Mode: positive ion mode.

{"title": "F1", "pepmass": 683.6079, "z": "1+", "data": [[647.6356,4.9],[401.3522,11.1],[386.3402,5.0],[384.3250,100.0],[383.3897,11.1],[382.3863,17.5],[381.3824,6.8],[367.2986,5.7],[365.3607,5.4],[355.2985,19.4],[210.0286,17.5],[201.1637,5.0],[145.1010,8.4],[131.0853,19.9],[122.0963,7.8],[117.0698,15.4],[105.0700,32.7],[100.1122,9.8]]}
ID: Candidate ion formulas, none certain: C42H84O4P+ (59% of fragment height). Fragments with one fitting formula: 145.1010 C11H13+, 131.0853 C10H11+, 122.0963 C8H12N+, 117.0698 C9H9+, 105.0700 C8H9+, 100.1122 C6H14N+. Elutes at 19.1 min. CE 30.

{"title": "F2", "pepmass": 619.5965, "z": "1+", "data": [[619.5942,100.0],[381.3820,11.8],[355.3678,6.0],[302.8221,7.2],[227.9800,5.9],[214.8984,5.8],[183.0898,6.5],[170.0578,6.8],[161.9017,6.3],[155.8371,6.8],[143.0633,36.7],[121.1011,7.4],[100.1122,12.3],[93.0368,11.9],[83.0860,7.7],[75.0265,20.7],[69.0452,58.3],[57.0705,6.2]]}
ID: Fragments with one fitting formula: 121.1011 C9H13+, 100.1122 C6H14N+, 83.0860 C6H11+, 69.0452 C3H5N2+. Elutes at 19.1 min. CE 30.

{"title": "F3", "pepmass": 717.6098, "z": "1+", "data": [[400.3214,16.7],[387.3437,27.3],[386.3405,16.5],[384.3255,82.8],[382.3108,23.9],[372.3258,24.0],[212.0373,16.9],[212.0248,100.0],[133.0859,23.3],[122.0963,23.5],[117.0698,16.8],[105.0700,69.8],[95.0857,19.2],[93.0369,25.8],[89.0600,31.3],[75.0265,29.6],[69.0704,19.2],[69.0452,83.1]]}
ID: Fragments with one fitting formula: 133.0859 C6H13O3+, 122.0963 C8H12N+, 117.0698 C9H9+, 105.0700 C8H9+, 95.0857 C7H11+, 89.0600 C4H9O2+, 69.0704 C5H9+, 69.0452 C3H5N2+. Possible markers: 133.0859 (polyethylene glycol unit), 89.0600 (polyethylene glycol unit). Elutes at 19.1 min. CE 30.

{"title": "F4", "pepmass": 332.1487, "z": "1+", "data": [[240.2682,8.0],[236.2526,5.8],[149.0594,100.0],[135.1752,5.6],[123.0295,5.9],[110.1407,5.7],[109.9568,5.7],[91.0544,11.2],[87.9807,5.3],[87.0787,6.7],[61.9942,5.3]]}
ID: The ion is C18H22NO5+. A better scan would help confirm this. Elutes at 19.1 min. CE 30.
Peak assignments: 91.0544 C7H7+; 123.0295 C3H7O5+; 149.0594 C9H9O2+

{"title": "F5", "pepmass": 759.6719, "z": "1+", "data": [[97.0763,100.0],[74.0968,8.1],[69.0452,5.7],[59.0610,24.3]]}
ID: Fragments with one fitting formula: 97.0763 C5H9N2+, 74.0968 C4H12N+, 69.0452 C3H5N2+. The spectrum may be mixed. Elutes at 19.1 min. CE 30.

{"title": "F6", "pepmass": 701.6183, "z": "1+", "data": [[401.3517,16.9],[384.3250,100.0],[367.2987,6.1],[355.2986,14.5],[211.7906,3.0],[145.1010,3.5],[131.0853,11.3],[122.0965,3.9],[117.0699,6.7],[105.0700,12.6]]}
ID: Best ion formula, uncertain: C42H82N2NaO4+. Another ion of the same compound would help confirm this. Elutes at 19.1 min. CE 30.
Peak assignments: 105.0700 C8H9+; 117.0699 C9H9+; 131.0853 C10H11+; 355.2986 C23H40NaO+; 384.3250 C24H43NNaO+; 401.3517 C24H46N2NaO+

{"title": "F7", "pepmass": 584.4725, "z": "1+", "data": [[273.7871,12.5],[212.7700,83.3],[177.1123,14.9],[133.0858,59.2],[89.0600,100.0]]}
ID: Likely formula C30H62O9 ([M+NH4]+, ion C30H66NO9+). Elutes at 19.1 min. CE 30.
Peak assignments: 89.0600 C4H9O2+; 133.0858 C6H13O3+; 177.1123 C8H17O4+
Candidates for C30H62O9 [M+NH4]+, with the chance of each: CCCCCCCCCCCCCCOCCOCCOCCOCCOCCOCCOCCOCCO: 34%; CCCCCCCCOCCOCCOCCOCCOCCOCCOCCOCCOCCCCCC: 8%; CCCCCCCOCCOCCOCCOCCOCCOCCOCCOCCOCCCCCCC: 7%; CCCCCCCCOCCOCCOCCOCCOCCOCCOCCOOCCCCCCCC: 3%; something else: 48%

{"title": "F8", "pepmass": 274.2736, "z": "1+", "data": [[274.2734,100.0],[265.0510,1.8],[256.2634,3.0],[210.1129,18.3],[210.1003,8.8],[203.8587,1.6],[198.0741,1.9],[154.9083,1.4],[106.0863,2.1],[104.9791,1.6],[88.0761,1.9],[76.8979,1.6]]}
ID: Best ion formula, uncertain: C16H36NO2+. A better scan would help confirm this. Elutes at 19.1 min. CE 30.

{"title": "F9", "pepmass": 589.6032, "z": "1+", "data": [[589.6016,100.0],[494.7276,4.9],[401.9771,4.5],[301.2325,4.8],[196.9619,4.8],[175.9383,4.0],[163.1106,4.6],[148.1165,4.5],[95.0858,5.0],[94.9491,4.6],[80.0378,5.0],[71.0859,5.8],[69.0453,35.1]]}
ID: Candidate ion formulas, none certain: C39H77N2O+ (35% of fragment height). Fragments with one fitting formula: 95.0858 C7H11+, 71.0859 C5H11+, 69.0453 C3H5N2+. Elutes at 19.1 min. CE 30.

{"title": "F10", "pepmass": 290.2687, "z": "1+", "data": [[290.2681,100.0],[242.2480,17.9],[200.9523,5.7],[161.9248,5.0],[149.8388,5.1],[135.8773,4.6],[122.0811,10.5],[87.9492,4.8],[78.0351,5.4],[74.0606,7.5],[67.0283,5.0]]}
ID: Best ion formula, uncertain: C16H36NO3+. Elutes at 19.1 min. CE 30.
Peak assignments: 74.0606 C3H8NO+; 122.0811 C4H12NO3+; 242.2480 C15H32NO+ (loss of CH4O2); 290.2681 C16H36NO3+ precursor

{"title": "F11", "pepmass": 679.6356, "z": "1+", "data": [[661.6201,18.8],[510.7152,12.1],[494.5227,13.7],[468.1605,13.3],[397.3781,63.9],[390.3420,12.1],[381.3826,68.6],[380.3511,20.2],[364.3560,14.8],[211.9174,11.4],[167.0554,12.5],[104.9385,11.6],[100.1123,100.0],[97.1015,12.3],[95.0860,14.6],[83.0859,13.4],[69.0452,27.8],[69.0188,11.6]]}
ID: The ion is C42H83N2O4+. Elutes at 19.1 min. CE 30.

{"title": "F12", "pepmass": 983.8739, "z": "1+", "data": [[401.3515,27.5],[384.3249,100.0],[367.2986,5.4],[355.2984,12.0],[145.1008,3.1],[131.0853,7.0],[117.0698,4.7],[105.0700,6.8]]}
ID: Fragments with one fitting formula: 131.0853 C10H11+, 105.0700 C8H9+. Elutes at 19.1 min. CE 30.

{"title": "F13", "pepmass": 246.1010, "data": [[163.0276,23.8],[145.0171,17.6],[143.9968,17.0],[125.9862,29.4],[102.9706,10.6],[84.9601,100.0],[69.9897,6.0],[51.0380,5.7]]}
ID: Probably not a sample metabolite as such: calcium adduct ion, CaC9H20NO4+. Elutes at 19.1 min. CE 30.

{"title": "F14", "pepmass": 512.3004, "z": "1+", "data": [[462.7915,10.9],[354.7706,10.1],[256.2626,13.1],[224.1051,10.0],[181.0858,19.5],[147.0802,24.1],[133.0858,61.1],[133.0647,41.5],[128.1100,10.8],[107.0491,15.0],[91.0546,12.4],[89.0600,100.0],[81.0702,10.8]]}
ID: Candidate ion formulas, none certain: C30H42NO6+ (78% of fragment height). Assuming C30H42NO6+: main product ions: 181.0858 C10H13O3+, 147.0802 C10H11O+, 133.0647 C9H9O+, 107.0491 C7H7O+, 91.0546 C7H7+, 81.0702 C6H9+. The spectrum may be mixed. Elutes at 19.1 min. CE 30.

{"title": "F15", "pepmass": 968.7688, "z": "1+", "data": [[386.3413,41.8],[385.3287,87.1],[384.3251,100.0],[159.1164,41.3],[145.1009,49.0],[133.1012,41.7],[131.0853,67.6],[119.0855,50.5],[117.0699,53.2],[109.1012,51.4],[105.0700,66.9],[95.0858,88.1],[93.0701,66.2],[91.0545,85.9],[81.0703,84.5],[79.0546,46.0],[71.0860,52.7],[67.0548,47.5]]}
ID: The ion is C63H102NO6+. Elutes at 19.1 min. CE 30.
Peak assignments: 67.0548 C5H7+; 71.0860 C5H11+; 79.0546 C6H7+; 81.0703 C6H9+; 91.0545 C7H7+; 93.0701 C7H9+; 95.0858 C7H11+; 105.0700 C8H9+; 109.1012 C8H13+; 117.0699 C9H9+; 119.0855 C9H11+; 131.0853 C10H11+; 133.1012 C10H13+; 145.1009 C11H13+; 159.1164 C12H15+; 386.3413 C26H44NO+

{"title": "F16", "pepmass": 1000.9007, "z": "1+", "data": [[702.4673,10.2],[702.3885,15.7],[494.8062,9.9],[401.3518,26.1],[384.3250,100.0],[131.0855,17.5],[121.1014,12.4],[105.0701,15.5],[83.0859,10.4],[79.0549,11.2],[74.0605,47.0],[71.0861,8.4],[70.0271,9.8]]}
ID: Fragments with one fitting formula: 131.0855 C10H11+, 121.1014 C9H13+, 105.0701 C8H9+, 83.0859 C6H11+, 74.0605 C3H8NO+, 71.0861 C5H11+. Elutes at 19.2 min. CE 30.

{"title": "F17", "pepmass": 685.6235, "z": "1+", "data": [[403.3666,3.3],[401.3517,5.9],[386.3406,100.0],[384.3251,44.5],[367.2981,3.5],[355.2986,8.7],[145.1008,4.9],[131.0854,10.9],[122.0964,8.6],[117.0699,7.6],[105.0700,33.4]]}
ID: Best ion formula, uncertain: C44H81N2O3+. Elutes at 19.2 min. CE 30.

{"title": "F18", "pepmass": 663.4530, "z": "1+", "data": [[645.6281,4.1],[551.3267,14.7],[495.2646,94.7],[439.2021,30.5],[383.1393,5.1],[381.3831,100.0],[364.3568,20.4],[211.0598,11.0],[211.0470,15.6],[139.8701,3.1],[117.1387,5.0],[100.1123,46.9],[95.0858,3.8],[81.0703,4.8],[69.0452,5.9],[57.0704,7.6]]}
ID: Likely formula C42H63O4P ([M+H]+, ion C42H64O4P+). Elutes at 19.2 min. CE 30.

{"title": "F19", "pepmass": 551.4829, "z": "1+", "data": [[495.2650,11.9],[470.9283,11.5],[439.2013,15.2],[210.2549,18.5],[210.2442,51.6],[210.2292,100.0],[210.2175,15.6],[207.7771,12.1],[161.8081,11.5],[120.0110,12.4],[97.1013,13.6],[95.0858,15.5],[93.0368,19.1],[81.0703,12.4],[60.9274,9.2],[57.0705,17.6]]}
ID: Fragments with one fitting formula: 97.1013 C7H13+, 95.0858 C7H11+, 81.0703 C6H9+. Elutes at 19.2 min. CE 30.

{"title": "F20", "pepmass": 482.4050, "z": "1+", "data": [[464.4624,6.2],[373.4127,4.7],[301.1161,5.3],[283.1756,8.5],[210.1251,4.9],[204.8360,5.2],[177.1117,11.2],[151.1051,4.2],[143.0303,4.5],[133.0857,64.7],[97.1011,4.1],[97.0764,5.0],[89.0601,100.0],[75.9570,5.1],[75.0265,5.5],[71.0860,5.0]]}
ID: Likely formula C25H52O7 ([M+NH4]+, ion C25H56NO7+). Elutes at 19.2 min. CE 30.
Peak assignments: 71.0860 C5H11+; 97.1011 C7H13+; 283.1756 C12H27O7+
Candidates for C25H52O7 [M+NH4]+, with the chance of each: CCCCCCCCCCCCCOCCOCCOCCOCCOCCOCCO: 28%; CCCCCCCCCCCC(C)OCCOCCOCCOCCOCCOCCO (in silico): 6%; something else: 66%

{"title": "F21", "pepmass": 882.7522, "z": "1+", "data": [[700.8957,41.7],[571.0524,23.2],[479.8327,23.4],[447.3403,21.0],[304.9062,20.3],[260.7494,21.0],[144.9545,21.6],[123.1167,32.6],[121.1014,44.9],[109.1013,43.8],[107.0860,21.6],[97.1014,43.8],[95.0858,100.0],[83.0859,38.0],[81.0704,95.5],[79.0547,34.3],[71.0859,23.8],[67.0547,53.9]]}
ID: Best ion formula, uncertain: C56H100NO6+. Elutes at 19.2 min. CE 30.
Peak assignments: 67.0547 C5H7+; 71.0859 C5H11+; 79.0547 C6H7+; 81.0704 C6H9+; 83.0859 C6H11+; 95.0858 C7H11+; 97.1014 C7H13+; 107.0860 C8H11+; 109.1013 C8H13+; 121.1014 C9H13+; 123.1167 C9H15+

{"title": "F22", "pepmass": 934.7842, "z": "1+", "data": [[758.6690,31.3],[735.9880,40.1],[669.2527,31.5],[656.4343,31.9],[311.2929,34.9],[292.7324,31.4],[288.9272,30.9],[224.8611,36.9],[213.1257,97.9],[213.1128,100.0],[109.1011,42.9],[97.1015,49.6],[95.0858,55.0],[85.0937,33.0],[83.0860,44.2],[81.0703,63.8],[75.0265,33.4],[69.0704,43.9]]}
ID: Best ion formula, uncertain: C60H104NO6+. Elutes at 19.2 min. CE 30.

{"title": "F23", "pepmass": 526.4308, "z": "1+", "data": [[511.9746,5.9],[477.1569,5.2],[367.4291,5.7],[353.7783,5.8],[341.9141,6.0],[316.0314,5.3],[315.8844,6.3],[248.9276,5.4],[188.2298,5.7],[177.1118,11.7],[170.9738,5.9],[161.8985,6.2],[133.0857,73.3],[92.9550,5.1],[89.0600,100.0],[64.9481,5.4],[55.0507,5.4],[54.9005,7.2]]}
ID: Tentatively CCCCCCCCCCCCCOCCOCCOCCOCCOCCOCCOCCO or a related isomer (C27H56O8, [M+NH4]+). Likely class: Organooxygen compounds. Elutes at 19.2 min. CE 30.
Peak assignments: 367.4291 C26H55+
Candidates for C27H56O8 [M+NH4]+, with the chance of each: CCCCCCCCCCCCCOCCOCCOCCOCCOCCOCCOCCO: 17%; something else: 83%

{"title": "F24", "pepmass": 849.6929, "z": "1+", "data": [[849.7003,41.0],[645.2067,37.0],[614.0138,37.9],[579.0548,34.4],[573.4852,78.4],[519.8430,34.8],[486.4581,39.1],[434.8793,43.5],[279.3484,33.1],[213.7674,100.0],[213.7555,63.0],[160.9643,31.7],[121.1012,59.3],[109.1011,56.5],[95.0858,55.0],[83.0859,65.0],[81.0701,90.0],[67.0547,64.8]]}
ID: The ion is C53H94NaO6+. Likely class: Glycerolipids. Another ion of the same compound would help confirm this. Elutes at 19.2 min. CE 30.
Peak assignments: 67.0547 C5H7+; 81.0701 C6H9+; 83.0859 C6H11+; 95.0858 C7H11+; 109.1011 C8H13+; 121.1012 C9H13+; 573.4852 C35H66NaO4+; 849.7003 C53H94NaO6+ precursor

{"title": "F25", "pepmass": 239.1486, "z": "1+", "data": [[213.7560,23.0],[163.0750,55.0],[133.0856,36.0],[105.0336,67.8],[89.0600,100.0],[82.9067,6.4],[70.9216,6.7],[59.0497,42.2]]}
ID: Tentatively pentaethylene glycol, OCCOCCOCCOCCOCCO or a related isomer (C10H22O6, [M+H]+). The spectrum may be mixed. Elutes at 19.2 min. CE 30.
Peak assignments: 59.0497 C3H7O+; 89.0600 C4H9O2+; 105.0336 C7H5O+; 133.0856 C6H13O3+
Candidates for C10H22O6 [M+H]+, with the chance of each: pentaethylene glycol, OCCOCCOCCOCCOCCO: 26%; something else: 74%

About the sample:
MS platform: Thermo Q Exactive HF-X Orbitrap
Preparation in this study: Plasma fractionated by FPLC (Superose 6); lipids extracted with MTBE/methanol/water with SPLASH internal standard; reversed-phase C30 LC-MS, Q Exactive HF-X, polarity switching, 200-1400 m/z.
Method: reversed phase C30, polarity switching
Run type: pooled QC
Sample: sec fraction: QC Pool; chromatography: Reversed phase; Thermo Accucore C30 (150 x 2.1 mm, 2.6 µm); sample source: Plasma VLDL Fraction
Dataset: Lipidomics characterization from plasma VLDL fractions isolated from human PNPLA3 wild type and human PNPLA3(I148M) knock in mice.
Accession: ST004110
